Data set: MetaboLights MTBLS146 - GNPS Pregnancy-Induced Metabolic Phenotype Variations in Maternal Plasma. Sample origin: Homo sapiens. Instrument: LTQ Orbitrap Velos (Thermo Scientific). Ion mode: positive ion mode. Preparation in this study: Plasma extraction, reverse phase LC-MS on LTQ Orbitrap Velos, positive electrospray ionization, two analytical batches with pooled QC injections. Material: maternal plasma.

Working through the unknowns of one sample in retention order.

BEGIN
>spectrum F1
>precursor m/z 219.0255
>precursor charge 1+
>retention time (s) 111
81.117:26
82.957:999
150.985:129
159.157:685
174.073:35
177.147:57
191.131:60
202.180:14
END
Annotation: Reads as inorganic or metal-containing ion. This scan alone may not settle the call.

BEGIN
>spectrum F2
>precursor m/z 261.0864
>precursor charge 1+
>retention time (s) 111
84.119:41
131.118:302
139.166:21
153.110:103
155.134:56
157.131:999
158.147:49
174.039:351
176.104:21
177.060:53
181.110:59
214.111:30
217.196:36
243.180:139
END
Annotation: Composition C8H18N2NaO4S+; not identified further. This scan alone may not settle the call.

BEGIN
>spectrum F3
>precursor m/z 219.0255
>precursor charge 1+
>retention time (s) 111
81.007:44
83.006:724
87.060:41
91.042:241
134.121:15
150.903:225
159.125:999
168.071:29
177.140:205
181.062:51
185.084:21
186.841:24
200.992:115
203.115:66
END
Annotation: Reads as inorganic or metal-containing ion. This scan alone may not settle the call.

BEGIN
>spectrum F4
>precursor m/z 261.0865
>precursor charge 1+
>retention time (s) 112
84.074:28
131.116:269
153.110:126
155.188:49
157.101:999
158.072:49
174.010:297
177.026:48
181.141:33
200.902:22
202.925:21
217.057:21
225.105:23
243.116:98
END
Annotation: Composition C8H18N2NaO4S+; not identified further. This scan alone may not settle the call.

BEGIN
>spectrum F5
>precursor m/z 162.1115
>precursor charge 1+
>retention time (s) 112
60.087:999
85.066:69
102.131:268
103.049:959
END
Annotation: Composition C7H16NO3+; not identified further. This scan alone may not settle the call. Some main peaks are unassigned, so the spectrum may be mixed.

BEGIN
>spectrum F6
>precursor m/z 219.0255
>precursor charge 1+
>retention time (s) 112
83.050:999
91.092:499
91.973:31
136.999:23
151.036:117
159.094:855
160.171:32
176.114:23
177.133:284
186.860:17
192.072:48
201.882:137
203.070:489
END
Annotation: Reads as inorganic or metal-containing ion. This scan alone may not settle the call.

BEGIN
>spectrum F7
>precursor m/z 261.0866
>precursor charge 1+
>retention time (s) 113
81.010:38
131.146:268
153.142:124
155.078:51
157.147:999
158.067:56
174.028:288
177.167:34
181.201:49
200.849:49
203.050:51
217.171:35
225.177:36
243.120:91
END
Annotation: Composition C8H18N2NaO4S+; not identified further. This scan alone may not settle the call. Some main peaks are unassigned, so the spectrum may be mixed.

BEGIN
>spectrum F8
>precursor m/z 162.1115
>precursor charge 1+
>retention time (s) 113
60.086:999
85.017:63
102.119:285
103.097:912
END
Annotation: Composition C7H16NO3+; not identified further. This scan alone may not settle the call. Some main peaks are unassigned, so the spectrum may be mixed.

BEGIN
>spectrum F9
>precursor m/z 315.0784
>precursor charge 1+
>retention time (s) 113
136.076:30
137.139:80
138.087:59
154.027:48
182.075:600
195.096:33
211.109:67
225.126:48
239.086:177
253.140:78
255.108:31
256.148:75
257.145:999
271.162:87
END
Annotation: Tentative composition C10H16N2NaO8+. This scan alone may not settle the call. Some main peaks are unassigned, so the spectrum may be mixed.

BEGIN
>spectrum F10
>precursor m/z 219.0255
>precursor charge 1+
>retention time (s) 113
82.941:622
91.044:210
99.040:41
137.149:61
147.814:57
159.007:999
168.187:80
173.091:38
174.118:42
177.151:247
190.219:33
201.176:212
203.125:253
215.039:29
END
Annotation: Reads as inorganic or metal-containing ion. This scan alone may not settle the call.

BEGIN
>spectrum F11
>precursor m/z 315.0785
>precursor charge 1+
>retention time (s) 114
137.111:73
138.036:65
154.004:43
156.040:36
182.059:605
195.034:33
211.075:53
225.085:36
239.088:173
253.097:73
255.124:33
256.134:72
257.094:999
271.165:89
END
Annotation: Tentative composition C10H16N2NaO8+. This scan alone may not settle the call. Some main peaks are unassigned, so the spectrum may be mixed.

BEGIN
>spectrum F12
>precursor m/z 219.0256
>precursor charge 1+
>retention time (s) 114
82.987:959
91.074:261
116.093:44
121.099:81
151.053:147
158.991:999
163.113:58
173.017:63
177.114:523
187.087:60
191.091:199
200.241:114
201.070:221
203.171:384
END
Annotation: Reads as inorganic or metal-containing ion. This scan alone may not settle the call.

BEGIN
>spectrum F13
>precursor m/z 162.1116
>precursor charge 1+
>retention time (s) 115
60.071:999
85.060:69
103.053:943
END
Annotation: Tentative composition C7H16NO3+. This scan alone may not settle the call. Some main peaks are unassigned, so the spectrum may be mixed.

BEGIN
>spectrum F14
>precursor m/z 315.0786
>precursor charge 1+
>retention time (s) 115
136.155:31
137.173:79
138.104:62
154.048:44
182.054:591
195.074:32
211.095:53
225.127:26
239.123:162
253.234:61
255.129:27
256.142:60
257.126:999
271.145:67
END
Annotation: Tentative composition C10H16N2NaO8+. This scan alone may not settle the call. Some main peaks are unassigned, so the spectrum may be mixed.

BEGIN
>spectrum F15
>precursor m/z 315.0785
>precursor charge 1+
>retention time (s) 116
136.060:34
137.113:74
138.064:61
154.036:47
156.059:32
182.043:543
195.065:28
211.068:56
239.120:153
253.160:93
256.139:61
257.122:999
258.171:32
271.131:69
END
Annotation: Composition C10H16N2NaO8+; not identified further. This scan alone may not settle the call. Some main peaks are unassigned, so the spectrum may be mixed.

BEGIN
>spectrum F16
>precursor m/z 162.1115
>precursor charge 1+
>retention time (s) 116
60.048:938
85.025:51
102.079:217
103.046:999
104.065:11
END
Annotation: Tentative composition C7H16NO3+. This scan alone may not settle the call. Some main peaks are unassigned, so the spectrum may be mixed.

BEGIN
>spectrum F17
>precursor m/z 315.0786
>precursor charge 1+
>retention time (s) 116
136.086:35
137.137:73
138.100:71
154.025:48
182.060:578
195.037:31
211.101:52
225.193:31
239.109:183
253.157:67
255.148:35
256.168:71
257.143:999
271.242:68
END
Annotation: Tentative composition C10H16N2NaO8+. This scan alone may not settle the call. Some main peaks are unassigned, so the spectrum may be mixed.

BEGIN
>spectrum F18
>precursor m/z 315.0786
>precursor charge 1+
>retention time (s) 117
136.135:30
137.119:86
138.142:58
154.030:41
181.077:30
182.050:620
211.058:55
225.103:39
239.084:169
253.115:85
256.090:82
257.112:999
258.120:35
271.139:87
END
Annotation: Composition C10H16N2NaO8+; not identified further. This scan alone may not settle the call. Some main peaks are unassigned, so the spectrum may be mixed.

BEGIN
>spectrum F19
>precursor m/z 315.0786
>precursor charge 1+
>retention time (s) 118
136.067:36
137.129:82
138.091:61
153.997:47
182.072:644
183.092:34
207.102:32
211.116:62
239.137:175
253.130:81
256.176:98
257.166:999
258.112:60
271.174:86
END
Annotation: Composition C10H16N2NaO8+; not identified further. This scan alone may not settle the call. Some main peaks are unassigned, so the spectrum may be mixed.

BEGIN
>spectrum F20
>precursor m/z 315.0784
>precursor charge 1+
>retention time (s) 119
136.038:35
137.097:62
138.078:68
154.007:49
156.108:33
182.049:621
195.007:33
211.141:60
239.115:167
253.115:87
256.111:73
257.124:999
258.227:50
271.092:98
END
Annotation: Composition C10H16N2NaO8+; not identified further. This scan alone may not settle the call. Some main peaks are unassigned, so the spectrum may be mixed.

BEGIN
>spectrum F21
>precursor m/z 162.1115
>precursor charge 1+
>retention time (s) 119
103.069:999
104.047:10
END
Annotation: Tentative composition C7H16NO3+. This scan alone may not settle the call. Some main peaks are unassigned, so the spectrum may be mixed.

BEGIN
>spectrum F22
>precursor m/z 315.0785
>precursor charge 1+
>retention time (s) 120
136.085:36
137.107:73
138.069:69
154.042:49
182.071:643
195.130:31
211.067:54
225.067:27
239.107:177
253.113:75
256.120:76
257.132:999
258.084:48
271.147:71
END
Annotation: Tentative composition C10H16N2NaO8+. This scan alone may not settle the call. Some main peaks are unassigned, so the spectrum may be mixed.

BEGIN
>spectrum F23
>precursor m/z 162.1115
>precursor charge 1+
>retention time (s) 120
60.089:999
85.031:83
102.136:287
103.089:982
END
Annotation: Tentative composition C7H16NO3+. This scan alone may not settle the call. Some main peaks are unassigned, so the spectrum may be mixed.

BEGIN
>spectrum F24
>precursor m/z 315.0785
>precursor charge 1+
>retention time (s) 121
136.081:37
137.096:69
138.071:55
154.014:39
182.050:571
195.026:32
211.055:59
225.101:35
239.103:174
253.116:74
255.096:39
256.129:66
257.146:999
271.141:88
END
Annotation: Composition C10H16N2NaO8+; not identified further. This scan alone may not settle the call. Some main peaks are unassigned, so the spectrum may be mixed.

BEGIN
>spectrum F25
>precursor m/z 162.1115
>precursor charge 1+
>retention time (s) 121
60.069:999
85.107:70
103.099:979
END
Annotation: Tentative composition C7H16NO3+. This scan alone may not settle the call. Some main peaks are unassigned, so the spectrum may be mixed.

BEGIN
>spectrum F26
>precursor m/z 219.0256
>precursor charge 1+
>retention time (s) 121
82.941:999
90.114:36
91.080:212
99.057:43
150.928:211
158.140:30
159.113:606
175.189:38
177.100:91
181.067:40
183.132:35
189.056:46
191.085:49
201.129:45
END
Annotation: Reads as inorganic or metal-containing ion. This scan alone may not settle the call.

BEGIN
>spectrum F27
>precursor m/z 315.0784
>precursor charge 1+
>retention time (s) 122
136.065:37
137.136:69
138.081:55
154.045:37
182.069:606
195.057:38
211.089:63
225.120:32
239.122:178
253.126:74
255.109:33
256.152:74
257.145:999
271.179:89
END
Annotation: Tentative composition C10H16N2NaO8+. This scan alone may not settle the call. Some main peaks are unassigned, so the spectrum may be mixed.

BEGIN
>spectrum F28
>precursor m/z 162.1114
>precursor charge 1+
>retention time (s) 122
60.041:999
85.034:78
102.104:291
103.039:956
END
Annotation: Tentative composition C7H16NO3+. This scan alone may not settle the call.
Fragment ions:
103.039 = C4H7O3+

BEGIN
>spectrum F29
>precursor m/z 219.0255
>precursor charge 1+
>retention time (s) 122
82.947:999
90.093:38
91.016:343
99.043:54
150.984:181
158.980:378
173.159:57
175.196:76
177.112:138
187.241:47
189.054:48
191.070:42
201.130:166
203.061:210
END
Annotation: Reads as inorganic or metal-containing ion. This scan alone may not settle the call.
